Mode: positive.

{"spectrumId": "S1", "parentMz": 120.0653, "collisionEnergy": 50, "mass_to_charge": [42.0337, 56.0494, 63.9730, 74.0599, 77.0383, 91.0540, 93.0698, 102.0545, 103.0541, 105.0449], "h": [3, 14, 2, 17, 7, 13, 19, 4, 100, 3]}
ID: Composition C4H10NO3+; not identified further. The spectrum may be mixed. RT = 16.8 min

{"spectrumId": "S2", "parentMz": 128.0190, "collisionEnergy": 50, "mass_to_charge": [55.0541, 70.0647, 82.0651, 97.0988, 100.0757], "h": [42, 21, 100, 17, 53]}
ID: No formula scored well. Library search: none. RT = 16.8 min

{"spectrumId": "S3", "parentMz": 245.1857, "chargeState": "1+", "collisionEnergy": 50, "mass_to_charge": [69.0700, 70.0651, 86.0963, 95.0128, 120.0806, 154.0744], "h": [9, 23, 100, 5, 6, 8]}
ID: Peaks explained: 120.0806 C8H10N+, 86.0963 C5H12N+, 70.0651 C4H8N+, 69.0700 C5H9+. Tentatively H-Leu-Ile-OH, CCC(C)C(NC(=O)C(N)CC(C)C)C(=O)O or a related isomer (C12H24N2O3, [M+H]+). Class: Carboxylic acids and derivatives. Confidence 0.57. RT = 16.8 min

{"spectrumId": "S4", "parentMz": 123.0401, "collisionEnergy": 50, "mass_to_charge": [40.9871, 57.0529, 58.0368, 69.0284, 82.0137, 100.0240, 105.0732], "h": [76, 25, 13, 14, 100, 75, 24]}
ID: Likely magnesium adduct ion: MgC4H7N2O+. Confidence 0.83. The spectrum may be mixed. RT = 16.8 min

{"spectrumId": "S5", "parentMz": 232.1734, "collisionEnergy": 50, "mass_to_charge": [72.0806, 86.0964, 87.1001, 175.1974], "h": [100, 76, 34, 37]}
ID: Tentatively ValylIsoleucine, CCC(C)C(NC(=O)C(N)C(C)C)C(=O)O or a related isomer (C11H22N2O3, [M+H]+). Class: Carboxylic acids and derivatives. The selected precursor is its M+1 isotope peak. Confidence 0.51. RT = 16.8 min

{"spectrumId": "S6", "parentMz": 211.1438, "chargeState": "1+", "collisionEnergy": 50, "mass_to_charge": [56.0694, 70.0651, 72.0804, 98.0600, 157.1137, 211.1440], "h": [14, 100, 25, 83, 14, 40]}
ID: Likely formula C11H18N2O2 ([M+H]+, ion C11H19N2O2+). Class: Carboxylic acids and derivatives. Confidence 0.85. RT = 16.8 min.
Possible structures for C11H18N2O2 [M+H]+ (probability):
- Cyclo(proline-leucine), CC(C)CC1NC(=O)C2CCCN2C1=O, p=0.34
- something else, p=0.66

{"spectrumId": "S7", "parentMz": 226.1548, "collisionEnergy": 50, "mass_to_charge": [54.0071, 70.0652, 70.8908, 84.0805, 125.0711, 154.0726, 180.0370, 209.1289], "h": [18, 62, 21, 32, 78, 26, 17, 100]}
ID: Precursor loses NH3 to 209.1289. Likely formula C11H19N3O2 ([M+H]+, ion C11H20N3O2+). Class: Carboxylic acids and derivatives. Confidence 0.81. The spectrum may be mixed. RT = 16.8 min.
Possible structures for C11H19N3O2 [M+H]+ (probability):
- NCCCCC1NC(=O)C2CCCN2C1=O, p=0.30
- something else, p=0.70

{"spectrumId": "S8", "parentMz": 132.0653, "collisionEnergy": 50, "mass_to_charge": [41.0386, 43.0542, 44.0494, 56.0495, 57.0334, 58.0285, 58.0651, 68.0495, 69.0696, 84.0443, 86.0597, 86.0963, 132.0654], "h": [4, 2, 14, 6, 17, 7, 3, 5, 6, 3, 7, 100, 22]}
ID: Composition C5H10NO3+; not identified further. Much of the strong signal is not assigned to this ion. The spectrum may be mixed. RT = 16.8 min

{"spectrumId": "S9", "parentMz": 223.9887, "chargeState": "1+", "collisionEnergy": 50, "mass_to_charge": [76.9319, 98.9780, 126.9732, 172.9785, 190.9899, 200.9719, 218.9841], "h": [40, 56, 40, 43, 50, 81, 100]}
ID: Reads as inorganic or metal-containing ion. Confidence 0.80. RT = 16.8 min

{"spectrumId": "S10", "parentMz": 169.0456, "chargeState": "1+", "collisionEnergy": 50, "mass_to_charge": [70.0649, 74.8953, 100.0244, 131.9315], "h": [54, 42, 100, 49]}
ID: Likely magnesium adduct ion: MgC5H9N2O3+. A better scan would help confirm this. Confidence 0.89. RT = 16.8 min

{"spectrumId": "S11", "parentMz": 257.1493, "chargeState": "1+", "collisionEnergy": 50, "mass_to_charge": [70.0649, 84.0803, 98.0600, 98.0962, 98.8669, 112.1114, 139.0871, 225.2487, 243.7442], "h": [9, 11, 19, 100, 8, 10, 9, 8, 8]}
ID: Likely formula C12H20N2O4 ([M+H]+, ion C12H21N2O4+). Class: Carboxylic acids and derivatives. Confidence 0.73. The spectrum may be mixed. RT = 16.8 min.
Possible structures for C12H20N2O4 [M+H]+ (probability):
- CCC(C)C(NC(=O)CN1CCCC1=O)C(=O)O, p=0.10
- CC(C)CC(NC(=O)C1CCCN1C=O)C(=O)O (in silico), p=0.06
- CCC(C)C(NC(=O)C1CCCN1C=O)C(=O)O (in silico), p=0.05
- CC(C)CC(NC(=O)CN1CCCC1=O)C(=O)O, p=0.03
- something else, p=0.76

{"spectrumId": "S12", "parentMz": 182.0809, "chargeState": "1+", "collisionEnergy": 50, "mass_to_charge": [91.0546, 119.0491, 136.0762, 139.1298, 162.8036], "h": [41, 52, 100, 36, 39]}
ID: Precursor loses CH2O2 to 136.0762. Fragments: 136.0762 C8H10NO+, 119.0491 C8H7O+, 91.0546 C7H7+. Likely formula C9H11NO3 ([M+H]+, ion C9H12NO3+). Confidence 0.87. RT = 16.8 min.
Possible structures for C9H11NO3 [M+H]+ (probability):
- 3-Hydroxyphenylalanine, NC(Cc1cccc(O)c1)C(=O)O, p=0.30
- o-Tyrosine, NC(Cc1ccccc1O)C(=O)O, p=0.04
- something else, p=0.66

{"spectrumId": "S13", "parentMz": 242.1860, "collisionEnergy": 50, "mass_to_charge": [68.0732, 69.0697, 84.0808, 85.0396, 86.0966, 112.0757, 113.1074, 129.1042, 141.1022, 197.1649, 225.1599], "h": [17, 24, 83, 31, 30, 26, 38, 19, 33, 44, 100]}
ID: Precursor loses NH3 to 225.1599, CH3NO to 197.1649. Peaks explained: 225.1599 C12H21N2O2+, 197.1649 C11H21N2O+, 84.0808 C5H10N+. Likely formula C12H23N3O2 ([M+H]+, ion C12H24N3O2+). Confidence 0.74. The spectrum may be mixed. RT = 16.8 min.
Possible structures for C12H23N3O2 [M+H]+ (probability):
- 3-(4-aminobutyl)-6-(2-methylpropyl)piperazine-2,5-dione, CC(C)CC1NC(=O)C(CCCCN)NC1=O, p=0.23
- 3-(4-aminobutyl)-6-[(2S)-butan-2-yl]piperazine-2,5-dione, CCC(C)C1NC(=O)C(CCCCN)NC1=O (in silico), p=0.04
- something else, p=0.73

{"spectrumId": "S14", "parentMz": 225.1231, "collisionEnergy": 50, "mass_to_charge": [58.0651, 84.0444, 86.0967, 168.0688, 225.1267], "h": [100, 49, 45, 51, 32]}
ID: Composition C11H17N2O3+; not identified further. A better scan would help confirm this. Confidence 0.97. The spectrum may be mixed. RT = 16.8 min

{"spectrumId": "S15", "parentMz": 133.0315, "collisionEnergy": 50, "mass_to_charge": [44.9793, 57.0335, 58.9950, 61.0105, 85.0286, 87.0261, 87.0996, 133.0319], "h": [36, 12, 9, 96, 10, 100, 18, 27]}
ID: Precursor loses CH2O2 to 87.0261. Likely formula C5H8O2S ([M+H]+, ion C5H9O2S+). Confidence 0.73. The spectrum may be mixed. RT = 16.8 min.
Possible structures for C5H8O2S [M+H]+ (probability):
- 3-methylsulfanyloxolan-2-one, CSC1CCOC1=O, p=0.19
- something else, p=0.81

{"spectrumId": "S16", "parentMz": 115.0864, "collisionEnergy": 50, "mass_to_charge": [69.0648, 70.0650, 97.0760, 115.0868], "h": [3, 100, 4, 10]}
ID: Precursor loses CH3NO to 70.0650. Composition C5H11N2O+; not identified further. Class: Carboxylic acids and derivatives. Confidence 1.00. RT = 16.9 min.
Possible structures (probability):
- Ornithine, NCCCC(N)C(=O)O as [M+H-H2O]+, p=0.30
- prolinamide, NC(=O)C1CCCN1 as [M+H]+, p=0.06
- 3-aminopiperidin-2-one, NC1CCCNC1=O as [M+H]+, p=0.03
- something else, p=0.61

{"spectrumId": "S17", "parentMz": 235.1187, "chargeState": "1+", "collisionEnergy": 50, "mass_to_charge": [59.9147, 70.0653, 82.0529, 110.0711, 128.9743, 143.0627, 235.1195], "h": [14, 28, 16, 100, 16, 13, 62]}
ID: [M+H]+ of C11H14N4O2, probably Cyclo(his-pro), O=C1C(Cc2cnc[nH]2)N=C(O)C2CCCN12. Class: Carboxylic acids and derivatives. Confidence 0.82. RT = 16.9 min.
Possible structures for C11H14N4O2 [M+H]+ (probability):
- Cyclo(his-pro), O=C1C(Cc2cnc[nH]2)N=C(O)C2CCCN12, p=0.82
- something else, p=0.18

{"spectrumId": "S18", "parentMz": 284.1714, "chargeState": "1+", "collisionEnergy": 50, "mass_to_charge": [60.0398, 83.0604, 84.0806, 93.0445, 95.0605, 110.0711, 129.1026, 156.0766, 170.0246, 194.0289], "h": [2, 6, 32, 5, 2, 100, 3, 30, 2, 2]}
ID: Assigned ions: 156.0766 C6H10N3O2+, 110.0711 C5H8N3+, 93.0445 C5H5N2+, 84.0806 C5H10N+, 83.0604 C4H7N2+. Tentatively Histidinyl-Lysine, NCCCCC(NC(=O)C(N)Cc1c[nH]cn1)C(=O)O or a related isomer (C12H21N5O3, [M+H]+). Class: Carboxylic acids and derivatives. Confidence 0.51. RT = 16.9 min.
Possible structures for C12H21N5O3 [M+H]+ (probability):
- Histidinyl-Lysine, NCCCCC(NC(=O)C(N)Cc1c[nH]cn1)C(=O)O, p=0.33
- lysylhistidine, NCCCCC(N)C(=O)NC(Cc1cnc[nH]1)C(=O)O, p=0.14
- something else, p=0.53

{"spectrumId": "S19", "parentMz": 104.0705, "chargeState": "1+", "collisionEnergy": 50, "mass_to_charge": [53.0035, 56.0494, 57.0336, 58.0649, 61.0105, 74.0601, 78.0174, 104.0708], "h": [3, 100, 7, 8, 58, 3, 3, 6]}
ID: Likely formula C4H9NO2 ([M+H]+, ion C4H10NO2+). Confidence 0.86. RT = 16.9 min.
Possible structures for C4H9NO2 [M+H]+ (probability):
- (3-aminooxetan-3-yl)methanol, NC1(CO)COC1, p=0.11
- something else, p=0.89

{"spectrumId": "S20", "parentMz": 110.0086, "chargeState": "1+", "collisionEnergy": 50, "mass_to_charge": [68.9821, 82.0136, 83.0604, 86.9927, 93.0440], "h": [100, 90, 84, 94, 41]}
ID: Likely magnesium adduct ion: MgC3H4NO2+. Confidence 0.55. RT = 16.9 min

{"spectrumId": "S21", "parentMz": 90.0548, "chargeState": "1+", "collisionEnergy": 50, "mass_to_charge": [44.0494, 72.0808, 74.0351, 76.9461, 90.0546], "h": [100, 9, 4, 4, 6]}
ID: Precursor loses CH2O2 to 44.0494. Tentatively Sarcosine, CNCC(=O)O or a related isomer (C3H7NO2, [M+H]+). Confidence 0.53. RT = 16.9 min.
Possible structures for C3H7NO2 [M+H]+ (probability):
- Sarcosine, CNCC(=O)O, p=0.37
- something else, p=0.63

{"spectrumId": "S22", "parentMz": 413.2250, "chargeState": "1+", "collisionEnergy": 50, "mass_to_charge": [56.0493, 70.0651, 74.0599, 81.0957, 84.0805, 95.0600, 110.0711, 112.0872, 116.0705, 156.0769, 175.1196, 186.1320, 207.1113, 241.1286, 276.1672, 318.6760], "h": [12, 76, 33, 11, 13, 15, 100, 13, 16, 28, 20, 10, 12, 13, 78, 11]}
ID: Tentatively CC(O)C(N)C(=O)NC(CCCN=C(N)N)C(=O)NC(Cc1cnc[nH]1)C(=O)O or a related isomer (C16H28N8O5, [M+H]+). Class: Polypeptides. Confidence 0.54. RT = 16.9 min.
Possible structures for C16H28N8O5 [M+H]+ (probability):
- CC(O)C(N)C(=O)NC(CCCN=C(N)N)C(=O)NC(Cc1cnc[nH]1)C(=O)O, p=0.54
- something else, p=0.46

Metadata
Sample origin: Escherichia coli
Acquired on: Thermo Orbitrap Exploris 240
Material: culture supernatant
Time: 2 h
Strain: clinical isolate
Treatment: untreated growth control
This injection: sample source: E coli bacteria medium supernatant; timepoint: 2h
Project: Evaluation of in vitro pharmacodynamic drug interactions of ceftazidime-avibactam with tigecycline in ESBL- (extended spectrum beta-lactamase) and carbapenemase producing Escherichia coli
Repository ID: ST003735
